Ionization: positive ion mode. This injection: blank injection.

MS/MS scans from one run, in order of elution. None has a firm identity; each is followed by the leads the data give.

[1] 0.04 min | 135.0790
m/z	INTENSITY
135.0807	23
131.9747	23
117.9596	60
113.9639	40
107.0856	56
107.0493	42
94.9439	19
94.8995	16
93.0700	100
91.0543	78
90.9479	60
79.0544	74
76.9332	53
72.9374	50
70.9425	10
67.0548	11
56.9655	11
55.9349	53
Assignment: Likely inorganic or metal-containing ion. This scan alone may not settle the call. (p = 0.78)

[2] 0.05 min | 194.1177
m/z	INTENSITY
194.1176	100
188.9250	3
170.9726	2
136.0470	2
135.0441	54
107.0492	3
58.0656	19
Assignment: [M]+ of C11H16NO2; best candidate, uncertain: (4-carboxyphenyl)methyl-trimethylazanium, C[N+](C)(C)Cc1ccc(C(=O)O)cc1. (p = 0.57).
Chance of each structure for C11H16NO2 [M]+: (4-carboxyphenyl)methyl-trimethylazanium, C[N+](C)(C)Cc1ccc(C(=O)O)cc1: 57% | (3-carboxyphenyl)methyl-trimethylazanium, C[N+](C)(C)Cc1cccc(C(=O)O)c1: 6% | something else: 37%
Peak formulas, by exact mass: 194.1176 C11H16NO2+ precursor | 135.0441 C8H7O2+ (C3H9N lost) | 107.0492 C7H7O+ (C4H9NO lost) | 58.0656 C3H8N+ (C8H8O2 lost)

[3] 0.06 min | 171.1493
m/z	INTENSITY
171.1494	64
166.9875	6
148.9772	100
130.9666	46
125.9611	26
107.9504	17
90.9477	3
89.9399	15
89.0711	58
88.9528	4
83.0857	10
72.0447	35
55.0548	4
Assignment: Tentative composition C9H19N2O+. Some main peaks are unassigned, so the spectrum may be mixed.

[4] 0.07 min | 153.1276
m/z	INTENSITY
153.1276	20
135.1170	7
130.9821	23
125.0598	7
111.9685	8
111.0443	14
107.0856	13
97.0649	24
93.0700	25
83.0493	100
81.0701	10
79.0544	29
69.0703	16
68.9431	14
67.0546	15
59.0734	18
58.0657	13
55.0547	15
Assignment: Tentatively 2,4-Decadienal, CCCCCC=CC=CC=O or a related isomer (C10H16O, [M+H]+). (p = 0.61).
Chance of each structure for C10H16O [M+H]+: 2,4-Decadienal, CCCCCC=CC=CC=O: 61% | dec-1-en-4-yn-3-ol, C=CC(O)C#CCCCCC: 7% | something else: 32%
Peak formulas, by exact mass: 153.1276 C10H17O+ precursor | 135.1170 C10H15+ (H2O lost) | 107.0856 C8H11+ (C2H6O lost) | 97.0649 C6H9O+ (C4H8 lost) | 93.0700 C7H9+ (C3H8O lost) | 83.0493 C5H7O+ (C5H10 lost) | 81.0701 C6H9+ (C4H8O lost) | 79.0544 C6H7+ (C4H10O lost) | 69.0703 C5H9+ (C5H8O lost) | 67.0546 C5H7+ (C5H10O lost) | 55.0547 C4H7+ (C6H10O lost)

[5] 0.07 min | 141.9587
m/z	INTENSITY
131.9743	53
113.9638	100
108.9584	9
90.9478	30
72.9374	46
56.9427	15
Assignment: Likely inorganic or metal-containing ion. (p = 0.80)

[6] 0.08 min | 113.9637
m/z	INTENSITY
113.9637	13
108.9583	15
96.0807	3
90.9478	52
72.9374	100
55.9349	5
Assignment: Reads as iron adduct ion (FeC2H4NO+). (p = 0.97)

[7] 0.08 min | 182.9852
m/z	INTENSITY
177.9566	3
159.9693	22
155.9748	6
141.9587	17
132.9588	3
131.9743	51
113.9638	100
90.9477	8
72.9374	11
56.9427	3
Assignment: Likely inorganic or metal-containing ion. (p = 0.80)

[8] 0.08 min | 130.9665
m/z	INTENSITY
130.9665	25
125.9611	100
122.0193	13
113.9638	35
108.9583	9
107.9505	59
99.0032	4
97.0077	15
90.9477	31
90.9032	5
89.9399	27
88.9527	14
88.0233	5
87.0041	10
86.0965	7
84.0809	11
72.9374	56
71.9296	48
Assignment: Reads as iron adduct ion (FeC2H5NO2+). (p = 0.97)
